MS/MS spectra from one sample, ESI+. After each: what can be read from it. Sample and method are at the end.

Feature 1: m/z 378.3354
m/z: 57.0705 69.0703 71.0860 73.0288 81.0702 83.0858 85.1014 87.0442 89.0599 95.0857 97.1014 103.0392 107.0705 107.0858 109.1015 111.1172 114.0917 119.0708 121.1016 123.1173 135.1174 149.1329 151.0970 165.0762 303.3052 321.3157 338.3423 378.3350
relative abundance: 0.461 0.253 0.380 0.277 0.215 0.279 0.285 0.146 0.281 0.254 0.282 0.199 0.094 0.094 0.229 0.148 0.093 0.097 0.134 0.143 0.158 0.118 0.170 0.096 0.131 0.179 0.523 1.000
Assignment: Ion C22H45NNaO2+, likely [M+Na]+ of C22H45NO2; structure open. Class: Fatty Acyls. Another ion of the same compound would help confirm this. Retention time: 338 s.

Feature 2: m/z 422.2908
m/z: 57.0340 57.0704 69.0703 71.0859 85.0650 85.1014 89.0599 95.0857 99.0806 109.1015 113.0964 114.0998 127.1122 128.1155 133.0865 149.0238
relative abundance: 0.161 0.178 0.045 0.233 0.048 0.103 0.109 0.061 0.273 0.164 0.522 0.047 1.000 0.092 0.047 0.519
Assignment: Fragment formulas: 149.0238 C8H5O3+, 127.1122 C8H15O+, 113.0964 C7H13O+, 99.0806 C6H11O+, 71.0859 C5H11+, 57.0704 C4H9+. Tentative composition C24H40NO5+. Retention time: 337 s.

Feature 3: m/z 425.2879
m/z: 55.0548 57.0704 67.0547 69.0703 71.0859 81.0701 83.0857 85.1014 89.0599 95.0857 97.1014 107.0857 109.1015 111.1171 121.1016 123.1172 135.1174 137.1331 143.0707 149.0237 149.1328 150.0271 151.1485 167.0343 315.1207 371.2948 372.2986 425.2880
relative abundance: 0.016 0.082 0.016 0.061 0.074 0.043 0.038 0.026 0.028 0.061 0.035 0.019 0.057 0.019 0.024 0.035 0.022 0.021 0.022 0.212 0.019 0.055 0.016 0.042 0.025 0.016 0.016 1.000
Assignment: Composition C22H42NaO6+; not identified further. Another ion of the same compound would help confirm this. Retention time: 340 s.

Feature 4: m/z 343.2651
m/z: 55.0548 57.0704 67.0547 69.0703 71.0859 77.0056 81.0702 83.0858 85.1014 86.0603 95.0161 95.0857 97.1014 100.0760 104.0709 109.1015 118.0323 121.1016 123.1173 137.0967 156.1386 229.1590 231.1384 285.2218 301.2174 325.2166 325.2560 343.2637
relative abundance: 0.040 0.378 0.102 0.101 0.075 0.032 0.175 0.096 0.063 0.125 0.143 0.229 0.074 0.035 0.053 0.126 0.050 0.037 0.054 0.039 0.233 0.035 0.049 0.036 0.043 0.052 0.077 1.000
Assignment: Neutral losses: H2O to 325.2560, C3H6 to 301.2174. By mass alone: 109.1015 C8H13+, 95.0857 C7H11+, 86.0603 C4H8NO+, 81.0702 C6H9+, 57.0704 C4H9+. Retention time: 336 s.

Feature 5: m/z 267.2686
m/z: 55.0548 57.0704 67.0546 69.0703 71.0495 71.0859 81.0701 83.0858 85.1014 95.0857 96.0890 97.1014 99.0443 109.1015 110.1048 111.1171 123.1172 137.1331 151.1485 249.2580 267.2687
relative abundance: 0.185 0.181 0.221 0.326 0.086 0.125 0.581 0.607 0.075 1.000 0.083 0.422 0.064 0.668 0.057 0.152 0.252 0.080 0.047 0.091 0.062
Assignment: Peaks explained: 109.1015 C8H13+, 95.0857 C7H11+. Tentatively the lipid FOH 18:2 (C18H34O, [M+H]+). Retention time: 341 s.

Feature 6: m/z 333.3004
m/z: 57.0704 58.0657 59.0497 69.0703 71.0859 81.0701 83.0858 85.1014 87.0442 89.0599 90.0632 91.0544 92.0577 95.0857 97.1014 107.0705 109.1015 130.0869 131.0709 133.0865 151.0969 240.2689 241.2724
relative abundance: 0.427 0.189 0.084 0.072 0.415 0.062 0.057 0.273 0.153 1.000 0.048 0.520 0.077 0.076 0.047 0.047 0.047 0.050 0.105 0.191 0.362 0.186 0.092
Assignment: Fragment formulas: 151.0969 C6H15O4+, 91.0544 C7H7+, 71.0859 C5H11+, 57.0704 C4H9+. Tentatively 2-[2-(2-tridecoxyethoxy)ethoxy]ethanol, CCCCCCCCCCCCCOCCOCCOCCO or a related isomer (C19H40O4, [M+H]+). Retention time: 338 s.
Candidates for C19H40O4 [M+H]+, with the chance of each: 2-[2-(2-tridecoxyethoxy)ethoxy]ethanol, CCCCCCCCCCCCCOCCOCCOCCO 0.55; 2-[2-[2-(11-methyldodecoxy)ethoxy]ethoxy]ethanol, CC(C)CCCCCCCCCCOCCOCCOCCO 0.06; not listed 0.39

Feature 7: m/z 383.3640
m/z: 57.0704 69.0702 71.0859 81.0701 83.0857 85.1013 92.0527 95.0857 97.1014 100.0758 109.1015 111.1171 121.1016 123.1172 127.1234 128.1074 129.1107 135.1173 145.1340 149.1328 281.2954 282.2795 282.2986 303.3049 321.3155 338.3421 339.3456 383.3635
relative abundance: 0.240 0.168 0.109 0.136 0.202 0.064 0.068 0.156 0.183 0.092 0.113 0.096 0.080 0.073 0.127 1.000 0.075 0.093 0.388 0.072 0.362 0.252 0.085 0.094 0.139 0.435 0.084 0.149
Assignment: Tentative formulas, best first: C23H47N2O2+ (97% of fragment height). The first would be C23H46N2O2 as [M+H]+. Neutral losses: CH3NO to 338.3421. By mass alone: 128.1074 C7H14NO+, 97.1014 C7H13+, 83.0857 C6H11+, 69.0702 C5H9+, 57.0704 C4H9+. Retention time: 343 s.

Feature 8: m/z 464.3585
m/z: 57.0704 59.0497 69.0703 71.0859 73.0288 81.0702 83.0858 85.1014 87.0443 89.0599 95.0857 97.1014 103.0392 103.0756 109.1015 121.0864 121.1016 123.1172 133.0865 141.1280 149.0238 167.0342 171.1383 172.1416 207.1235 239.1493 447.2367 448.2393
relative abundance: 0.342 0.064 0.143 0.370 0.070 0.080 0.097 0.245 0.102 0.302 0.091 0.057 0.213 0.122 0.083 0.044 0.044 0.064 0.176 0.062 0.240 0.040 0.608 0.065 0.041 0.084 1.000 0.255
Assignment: By mass alone: 103.0392 C4H7O3+, 89.0599 C4H9O2+, 85.1014 C6H13+, 71.0859 C5H11+, 57.0704 C4H9+. Often a marker: 89.0599 (polyethylene glycol unit); isomers are possible. Retention time: 339 s.

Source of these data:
Mass spectrometer: Q-Exactive
Run type: blank
Title: assorted dataset
Repository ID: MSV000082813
